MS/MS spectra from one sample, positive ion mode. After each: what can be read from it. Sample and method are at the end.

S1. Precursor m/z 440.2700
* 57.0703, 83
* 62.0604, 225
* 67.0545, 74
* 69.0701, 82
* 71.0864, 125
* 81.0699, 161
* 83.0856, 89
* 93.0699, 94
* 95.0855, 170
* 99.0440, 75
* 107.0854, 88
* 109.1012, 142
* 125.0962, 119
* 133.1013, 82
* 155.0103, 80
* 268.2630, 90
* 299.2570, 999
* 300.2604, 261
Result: Small ions: 133.1013 C10H13+, 109.1012 C8H13+, 107.0854 C8H11+, 95.0855 C7H11+, 93.0699 C7H9+, 83.0856 C6H11+, 81.0699 C6H9+, 71.0864 C5H11+, 69.0701 C5H9+, 67.0545 C5H7+, 62.0604 C2H8NO+, 57.0703 C4H9+. Retention time: 4.9 min.

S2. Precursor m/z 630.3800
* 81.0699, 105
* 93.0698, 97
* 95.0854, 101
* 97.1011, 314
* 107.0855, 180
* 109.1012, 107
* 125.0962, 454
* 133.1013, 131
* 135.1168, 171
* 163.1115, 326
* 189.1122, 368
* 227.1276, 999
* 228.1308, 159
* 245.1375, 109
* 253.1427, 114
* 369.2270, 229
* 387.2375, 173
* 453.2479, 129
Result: Ion formula probably C32H56NO11+. A better scan would help confirm this. Retention time: 4.9 min.
Fragment ions: m/z 453.2479 C24H37O8+; m/z 387.2375 C20H35O7+; m/z 369.2270 C20H33O6+; m/z 253.1427 C14H21O4+; m/z 245.1375 C12H21O5+; m/z 227.1276 C12H19O4+; m/z 189.1122 C9H17O4+; m/z 163.1115 C11H15O+; m/z 135.1168 C10H15+; m/z 133.1013 C10H13+; m/z 109.1012 C8H13+; m/z 107.0855 C8H11+; m/z 97.1011 C7H13+; m/z 95.0854 C7H11+; m/z 93.0698 C7H9+; m/z 81.0699 C6H9+

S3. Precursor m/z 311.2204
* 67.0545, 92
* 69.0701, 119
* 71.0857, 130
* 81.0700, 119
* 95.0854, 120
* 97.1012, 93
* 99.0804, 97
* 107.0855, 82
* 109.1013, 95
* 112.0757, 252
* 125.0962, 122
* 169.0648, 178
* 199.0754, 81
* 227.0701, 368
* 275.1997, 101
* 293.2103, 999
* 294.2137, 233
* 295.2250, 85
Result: C18H31O4+; most likely C18H30O4 as [M+H]+. No structure assigned. Retention time: 5.0 min.
Fragment ions: m/z 293.2103 C18H29O3+ (H2O lost); m/z 275.1997 C18H27O2+ (2 H2O lost); m/z 109.1013 C8H13+; m/z 107.0855 C8H11+; m/z 99.0804 C6H11O+; m/z 97.1012 C7H13+; m/z 95.0854 C7H11+; m/z 81.0700 C6H9+; m/z 71.0857 C5H11+; m/z 69.0701 C5H9+; m/z 67.0545 C5H7+

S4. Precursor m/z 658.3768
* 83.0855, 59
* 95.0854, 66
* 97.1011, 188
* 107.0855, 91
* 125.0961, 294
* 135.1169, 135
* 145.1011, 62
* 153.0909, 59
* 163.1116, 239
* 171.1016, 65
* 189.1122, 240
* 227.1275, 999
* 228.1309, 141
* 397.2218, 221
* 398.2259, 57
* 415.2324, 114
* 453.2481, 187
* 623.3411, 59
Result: Small ions: 145.1011 C11H13+, 135.1169 C10H15+, 107.0855 C8H11+, 97.1011 C7H13+, 95.0854 C7H11+, 83.0855 C6H11+. Retention time: 5.0 min.

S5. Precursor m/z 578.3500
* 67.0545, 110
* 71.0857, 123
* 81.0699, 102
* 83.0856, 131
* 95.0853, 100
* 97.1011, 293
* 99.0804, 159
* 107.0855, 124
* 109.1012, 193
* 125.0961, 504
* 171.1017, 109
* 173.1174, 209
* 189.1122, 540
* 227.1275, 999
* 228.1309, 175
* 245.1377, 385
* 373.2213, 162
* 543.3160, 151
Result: Ion formula probably C28H52NO11+. Retention time: 5.0 min.
Fragment ions: m/z 543.3160 C28H47O10+ (H2O + NH3 lost); m/z 373.2213 C19H33O7+; m/z 245.1377 C12H21O5+; m/z 227.1275 C12H19O4+; m/z 189.1122 C9H17O4+; m/z 173.1174 C9H17O3+; m/z 171.1017 C9H15O3+; m/z 109.1012 C8H13+; m/z 107.0855 C8H11+; m/z 99.0804 C6H11O+; m/z 97.1011 C7H13+; m/z 95.0853 C7H11+; m/z 83.0856 C6H11+; m/z 81.0699 C6H9+; m/z 71.0857 C5H11+; m/z 67.0545 C5H7+

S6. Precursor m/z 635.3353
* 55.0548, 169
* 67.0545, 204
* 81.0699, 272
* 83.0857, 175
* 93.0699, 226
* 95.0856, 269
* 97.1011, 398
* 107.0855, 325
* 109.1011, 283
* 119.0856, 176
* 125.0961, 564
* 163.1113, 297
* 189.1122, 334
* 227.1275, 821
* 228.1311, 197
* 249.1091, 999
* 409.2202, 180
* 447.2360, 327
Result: Ion formula probably C32H52NaO11+. This ion alone may not settle the call. Retention time: 5.0 min.
Fragment ions: m/z 249.1091 C12H18NaO4+; m/z 227.1275 C12H19O4+; m/z 189.1122 C9H17O4+; m/z 163.1113 C11H15O+; m/z 119.0856 C9H11+; m/z 109.1011 C8H13+; m/z 107.0855 C8H11+; m/z 97.1011 C7H13+; m/z 95.0856 C7H11+; m/z 93.0699 C7H9+; m/z 83.0857 C6H11+; m/z 81.0699 C6H9+; m/z 67.0545 C5H7+; m/z 55.0548 C4H7+

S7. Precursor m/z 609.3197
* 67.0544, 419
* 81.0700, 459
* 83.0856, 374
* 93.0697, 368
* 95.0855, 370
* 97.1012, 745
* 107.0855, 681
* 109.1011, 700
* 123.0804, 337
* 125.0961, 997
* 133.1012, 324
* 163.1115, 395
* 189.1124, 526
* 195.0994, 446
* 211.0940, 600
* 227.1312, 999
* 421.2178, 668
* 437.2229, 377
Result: The ion is C30H50NaO11+. This ion alone may not settle the call. Retention time: 5.0 min.
Fragment ions: m/z 421.2178 C21H34NaO7+; m/z 211.0940 C9H16NaO4+; m/z 195.0994 C9H16NaO3+; m/z 189.1124 C9H17O4+; m/z 163.1115 C11H15O+; m/z 133.1012 C10H13+; m/z 109.1011 C8H13+; m/z 107.0855 C8H11+; m/z 97.1012 C7H13+; m/z 95.0855 C7H11+; m/z 93.0697 C7H9+; m/z 83.0856 C6H11+; m/z 81.0700 C6H9+; m/z 67.0544 C5H7+

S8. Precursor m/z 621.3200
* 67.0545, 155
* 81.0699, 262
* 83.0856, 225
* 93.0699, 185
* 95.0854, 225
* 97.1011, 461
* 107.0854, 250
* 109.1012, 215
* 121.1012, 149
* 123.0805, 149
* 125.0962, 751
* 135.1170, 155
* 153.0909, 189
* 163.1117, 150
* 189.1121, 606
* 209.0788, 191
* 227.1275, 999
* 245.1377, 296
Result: Ion formula probably C31H50NaO11+. This ion alone may not settle the call. Retention time: 5.0 min.
Fragment ions: m/z 227.1275 C12H19O4+; m/z 209.0788 C9H14NaO4+; m/z 189.1121 C9H17O4+; m/z 163.1117 C11H15O+; m/z 153.0909 C9H13O2+; m/z 135.1170 C10H15+; m/z 109.1012 C8H13+; m/z 107.0854 C8H11+; m/z 97.1011 C7H13+; m/z 95.0854 C7H11+; m/z 93.0699 C7H9+; m/z 83.0856 C6H11+; m/z 81.0699 C6H9+; m/z 67.0545 C5H7+

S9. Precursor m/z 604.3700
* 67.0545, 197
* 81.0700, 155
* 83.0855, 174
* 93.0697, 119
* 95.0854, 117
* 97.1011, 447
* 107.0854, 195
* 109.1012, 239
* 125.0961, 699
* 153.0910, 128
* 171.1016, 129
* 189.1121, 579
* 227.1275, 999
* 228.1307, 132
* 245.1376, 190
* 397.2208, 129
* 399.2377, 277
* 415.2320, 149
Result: Ion formula probably C30H54NO11+. Retention time: 5.0 min.
Fragment ions: m/z 415.2320 C21H35O8+; m/z 399.2377 C21H35O7+; m/z 397.2208 C21H33O7+; m/z 245.1376 C12H21O5+; m/z 227.1275 C12H19O4+; m/z 189.1121 C9H17O4+; m/z 171.1016 C9H15O3+; m/z 153.0910 C9H13O2+; m/z 109.1012 C8H13+; m/z 107.0854 C8H11+; m/z 97.1011 C7H13+; m/z 95.0854 C7H11+; m/z 93.0697 C7H9+; m/z 83.0855 C6H11+; m/z 81.0700 C6H9+; m/z 67.0545 C5H7+

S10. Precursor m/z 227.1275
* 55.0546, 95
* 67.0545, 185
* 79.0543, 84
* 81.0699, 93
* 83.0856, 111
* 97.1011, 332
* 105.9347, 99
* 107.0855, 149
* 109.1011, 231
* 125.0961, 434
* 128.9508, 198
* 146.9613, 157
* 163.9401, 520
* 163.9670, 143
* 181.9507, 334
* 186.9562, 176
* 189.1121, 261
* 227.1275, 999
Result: The ion is C12H19O4+. May be an in-source fragment. Retention time: 5.0 min.
Fragment ions: m/z 227.1275 C12H19O4+ (precursor); m/z 189.1121 C9H17O4+ (C3H2 lost); m/z 109.1011 C8H13+; m/z 107.0855 C8H11+; m/z 97.1011 C7H13+; m/z 83.0856 C6H11+; m/z 81.0699 C6H9+; m/z 79.0543 C6H7+; m/z 67.0545 C5H7+; m/z 55.0546 C4H7+

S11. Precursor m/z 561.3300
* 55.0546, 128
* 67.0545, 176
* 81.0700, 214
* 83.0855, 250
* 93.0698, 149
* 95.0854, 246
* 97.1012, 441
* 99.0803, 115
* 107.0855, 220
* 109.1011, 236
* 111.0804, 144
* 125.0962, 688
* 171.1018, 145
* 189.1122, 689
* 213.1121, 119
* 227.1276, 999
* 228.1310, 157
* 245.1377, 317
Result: Small ions: 109.1011 C8H13+, 107.0855 C8H11+, 97.1012 C7H13+, 95.0854 C7H11+, 93.0698 C7H9+, 83.0855 C6H11+, 81.0700 C6H9+, 67.0545 C5H7+, 55.0546 C4H7+. Candidate ion formulas, none certain: C28H49O11+ (score 0.38, explains 96%); C34H45N2O5+ (score 0.13, explains 96%). Retention time: 5.0 min.

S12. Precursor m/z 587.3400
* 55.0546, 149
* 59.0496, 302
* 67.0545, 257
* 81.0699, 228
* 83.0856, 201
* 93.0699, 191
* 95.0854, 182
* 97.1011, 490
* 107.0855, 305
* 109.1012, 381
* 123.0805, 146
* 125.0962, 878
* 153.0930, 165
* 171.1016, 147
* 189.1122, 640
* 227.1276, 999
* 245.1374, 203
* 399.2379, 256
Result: Ion formula probably C30H51O11+. Retention time: 5.0 min.
Fragment ions: m/z 399.2379 C21H35O7+; m/z 245.1374 C12H21O5+; m/z 227.1276 C12H19O4+; m/z 189.1122 C9H17O4+; m/z 171.1016 C9H15O3+; m/z 109.1012 C8H13+; m/z 107.0855 C8H11+; m/z 97.1011 C7H13+; m/z 95.0854 C7H11+; m/z 93.0699 C7H9+; m/z 83.0856 C6H11+; m/z 81.0699 C6H9+; m/z 67.0545 C5H7+; m/z 59.0496 C3H7O+; m/z 55.0546 C4H7+

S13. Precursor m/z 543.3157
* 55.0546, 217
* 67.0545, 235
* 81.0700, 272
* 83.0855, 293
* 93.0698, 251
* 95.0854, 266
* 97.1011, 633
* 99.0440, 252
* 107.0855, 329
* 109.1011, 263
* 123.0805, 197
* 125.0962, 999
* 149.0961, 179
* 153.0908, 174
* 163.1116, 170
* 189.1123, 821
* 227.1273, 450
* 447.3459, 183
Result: Small ions: 109.1011 C8H13+, 107.0855 C8H11+, 97.1011 C7H13+, 95.0854 C7H11+, 93.0698 C7H9+, 83.0855 C6H11+, 81.0700 C6H9+, 67.0545 C5H7+, 55.0546 C4H7+. Candidate ion formulas, none certain: C28H47O10+ (score 0.28, explains 96%). Retention time: 5.0 min.

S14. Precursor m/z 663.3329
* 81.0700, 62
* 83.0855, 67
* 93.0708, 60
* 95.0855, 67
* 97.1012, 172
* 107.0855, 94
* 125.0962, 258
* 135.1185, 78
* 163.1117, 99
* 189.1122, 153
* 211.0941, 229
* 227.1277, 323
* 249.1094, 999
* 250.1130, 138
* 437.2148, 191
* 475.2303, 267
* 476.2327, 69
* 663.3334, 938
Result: Small ions: 107.0855 C8H11+, 97.1012 C7H13+, 95.0855 C7H11+, 93.0708 C7H9+, 83.0855 C6H11+, 81.0700 C6H9+. Retention time: 5.0 min.

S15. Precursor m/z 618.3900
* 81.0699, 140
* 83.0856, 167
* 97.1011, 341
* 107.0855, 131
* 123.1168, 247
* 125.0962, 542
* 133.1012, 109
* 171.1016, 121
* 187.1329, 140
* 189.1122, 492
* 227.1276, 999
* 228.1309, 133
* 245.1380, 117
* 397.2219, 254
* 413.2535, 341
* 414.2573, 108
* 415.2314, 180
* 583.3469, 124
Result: Ion formula probably C31H56NO11+. Retention time: 5.0 min.
Fragment ions: m/z 583.3469 C31H51O10+ (H2O + NH3 lost); m/z 415.2314 C21H35O8+; m/z 413.2535 C22H37O7+; m/z 397.2219 C21H33O7+; m/z 245.1380 C12H21O5+; m/z 227.1276 C12H19O4+; m/z 189.1122 C9H17O4+; m/z 187.1329 C10H19O3+; m/z 171.1016 C9H15O3+; m/z 133.1012 C10H13+; m/z 123.1168 C9H15+; m/z 107.0855 C8H11+; m/z 97.1011 C7H13+; m/z 83.0856 C6H11+; m/z 81.0699 C6H9+

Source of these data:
Organism: Homo sapiens
MS platform: Q Exactive
Study design: Untargeted metabolomics of human plasma and stool samples to study the effect of sleep and circadian disruption. Runs include plasma and stool samples plus solvent blanks, methanol QC and standard mix runs.
Preparation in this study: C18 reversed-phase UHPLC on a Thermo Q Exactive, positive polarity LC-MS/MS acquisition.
Material: feces
Method: C18 RP-UHPLC, positive mode, Q Exactive
Study: ONR HumanStudy
Keywords: Sleep
